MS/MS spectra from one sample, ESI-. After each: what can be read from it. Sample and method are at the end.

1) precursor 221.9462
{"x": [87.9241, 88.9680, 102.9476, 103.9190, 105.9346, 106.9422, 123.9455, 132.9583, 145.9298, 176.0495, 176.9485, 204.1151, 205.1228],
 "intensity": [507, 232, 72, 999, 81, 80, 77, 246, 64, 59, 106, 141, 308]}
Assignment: Reads as inorganic or metal-containing ion. Retention 7.7 min. CE 40.

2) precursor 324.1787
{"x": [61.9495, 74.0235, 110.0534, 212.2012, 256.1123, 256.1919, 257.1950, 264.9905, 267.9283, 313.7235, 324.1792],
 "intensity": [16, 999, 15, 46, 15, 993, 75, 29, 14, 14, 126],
 "assignment": ["", "C2H4NO2-", "", "C13H26NO- loss of C2HNaO4", "", "", "", "", "", "", "C15H27NNaO5- (precursor)"]}
Assignment: Likely N-Lauroylglycine, CCCCCCCCCCCC(=O)NCC(=O)O or a close isomer (C14H27NO3, [M-H+HCOONa]-). Class: Carboxylic acids and derivatives. Another ion of the same compound would help confirm this. Retention 7.7 min. CE 40.

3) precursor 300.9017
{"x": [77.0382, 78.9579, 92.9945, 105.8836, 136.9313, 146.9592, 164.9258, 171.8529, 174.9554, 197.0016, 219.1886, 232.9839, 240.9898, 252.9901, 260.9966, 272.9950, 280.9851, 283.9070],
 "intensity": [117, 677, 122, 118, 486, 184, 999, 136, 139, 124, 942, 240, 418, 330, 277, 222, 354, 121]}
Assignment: Reads as inorganic or metal-containing ion. The spectrum may be mixed. Retention 7.6 min. CE 40.

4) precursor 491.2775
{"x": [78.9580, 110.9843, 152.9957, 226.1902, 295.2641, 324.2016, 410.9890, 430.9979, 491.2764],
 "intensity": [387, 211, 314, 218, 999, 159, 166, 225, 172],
 "assignment": ["O3P-", "CH4O4P-", "C3H6O5P-", "", "C19H35O2- loss of C5H9O6P", "", "", "", "C24H44O8P- (precursor)"]}
Assignment: Tentatively the lipid PA 21:1 (C24H45O8P, [M-H]-). The spectrum may be mixed. Retention 7.6 min. CE 40.

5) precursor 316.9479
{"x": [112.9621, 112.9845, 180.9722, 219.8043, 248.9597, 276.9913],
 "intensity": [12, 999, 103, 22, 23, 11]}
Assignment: Probably not a sample metabolite as such: salt cluster ion, C5HO6F6Na2-. Retention 7.6 min. CE 40.

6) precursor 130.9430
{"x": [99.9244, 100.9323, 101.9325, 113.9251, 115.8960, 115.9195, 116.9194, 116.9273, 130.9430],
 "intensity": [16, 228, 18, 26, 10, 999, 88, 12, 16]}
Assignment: Reads as inorganic or metal-containing ion. Retention 7.7 min. CE 40.

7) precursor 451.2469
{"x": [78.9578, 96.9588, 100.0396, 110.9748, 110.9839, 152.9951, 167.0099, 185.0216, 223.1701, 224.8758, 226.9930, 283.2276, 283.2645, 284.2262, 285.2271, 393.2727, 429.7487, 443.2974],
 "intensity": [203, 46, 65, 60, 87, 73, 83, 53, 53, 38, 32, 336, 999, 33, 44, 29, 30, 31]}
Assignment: Likely formula C21H41O8P ([M-H]-, ion C21H40O8P-). The spectrum may be mixed. Retention 7.6 min. CE 40.

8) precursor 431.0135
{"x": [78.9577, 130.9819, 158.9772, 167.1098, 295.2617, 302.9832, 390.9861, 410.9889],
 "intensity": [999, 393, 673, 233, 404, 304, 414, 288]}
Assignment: Reads as inorganic or metal-containing ion. The spectrum may be mixed. Retention 7.6 min. CE 40.

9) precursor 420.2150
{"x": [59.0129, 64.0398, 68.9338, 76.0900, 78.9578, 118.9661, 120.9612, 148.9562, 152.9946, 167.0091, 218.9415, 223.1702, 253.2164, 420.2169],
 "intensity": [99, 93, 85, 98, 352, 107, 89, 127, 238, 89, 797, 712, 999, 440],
 "assignment": ["C2H3O2-", "CH6NO2-", "", "", "O3P-", "", "", "", "C3H6O5P-", "", "", "C14H23O2- loss of C5H12NO5P", "C16H29O2- loss of C3H6NO5P", "C19H35NO7P- (precursor)"]}
Assignment: Tentatively the lipid LPE 14:2 (C19H36NO7P, [M-H]-). Retention 7.6 min. CE 40.

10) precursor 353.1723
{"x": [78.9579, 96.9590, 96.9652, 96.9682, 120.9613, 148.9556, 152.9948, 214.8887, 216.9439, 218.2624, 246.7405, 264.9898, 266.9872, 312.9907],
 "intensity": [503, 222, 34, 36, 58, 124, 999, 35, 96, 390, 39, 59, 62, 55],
 "assignment": ["O3P-", "", "", "", "", "", "C3H6O5P-", "", "", "", "", "", "", ""]}
Assignment: Tentatively the lipid LPA 12:0 (C15H31O7P, [M-H]-). The spectrum may be mixed. Retention 7.7 min. CE 40.

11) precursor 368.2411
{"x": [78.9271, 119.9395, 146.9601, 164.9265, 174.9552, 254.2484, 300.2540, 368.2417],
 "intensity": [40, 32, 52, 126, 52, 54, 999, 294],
 "assignment": ["", "", "", "", "", "C16H32NO- loss of C2H3NaO4", "C17H34NO3- loss of CHNaO2", "C18H35NNaO5- (precursor)"]}
Assignment: Ion formula probably C18H35NNaO5-. Another ion of the same compound would help confirm this. Retention 7.7 min. CE 40.

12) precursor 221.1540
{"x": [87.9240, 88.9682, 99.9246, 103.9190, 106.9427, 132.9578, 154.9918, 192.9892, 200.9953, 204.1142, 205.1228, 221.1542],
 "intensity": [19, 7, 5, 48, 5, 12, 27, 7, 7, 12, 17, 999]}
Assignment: Likely formula C14H22O2 ([M-H]-, ion C14H21O2-). Retention 7.7 min. CE 40.

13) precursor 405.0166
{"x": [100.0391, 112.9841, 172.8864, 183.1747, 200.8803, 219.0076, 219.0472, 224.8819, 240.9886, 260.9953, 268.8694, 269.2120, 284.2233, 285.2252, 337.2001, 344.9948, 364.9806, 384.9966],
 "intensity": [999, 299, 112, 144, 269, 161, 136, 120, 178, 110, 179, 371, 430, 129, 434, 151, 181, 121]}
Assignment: Unassigned. The spectrum may be mixed. Retention 7.6 min. CE 40.

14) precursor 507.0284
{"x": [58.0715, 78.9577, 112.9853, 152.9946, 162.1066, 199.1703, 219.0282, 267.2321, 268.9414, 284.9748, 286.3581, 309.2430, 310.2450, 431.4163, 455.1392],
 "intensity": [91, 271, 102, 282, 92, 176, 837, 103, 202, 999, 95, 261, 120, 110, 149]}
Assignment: Reads as inorganic or metal-containing ion. This scan alone may not settle the call. The spectrum may be mixed. Retention 7.6 min. CE 40.

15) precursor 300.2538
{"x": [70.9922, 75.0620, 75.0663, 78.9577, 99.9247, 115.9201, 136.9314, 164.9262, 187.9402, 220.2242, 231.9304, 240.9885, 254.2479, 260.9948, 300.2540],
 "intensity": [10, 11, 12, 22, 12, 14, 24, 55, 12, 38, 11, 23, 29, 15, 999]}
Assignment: Ion formula probably C17H34NO3-. This scan alone may not settle the call. Retention 7.7 min. CE 40.

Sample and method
Species: Edwardsiella tarda
Instrument: Agilent 6470A
Time: 5 h
Material: Bacterial cells
Medium: M9 minimal medium
Treatment: control (no arginine)
Strain: ATCC 15947
This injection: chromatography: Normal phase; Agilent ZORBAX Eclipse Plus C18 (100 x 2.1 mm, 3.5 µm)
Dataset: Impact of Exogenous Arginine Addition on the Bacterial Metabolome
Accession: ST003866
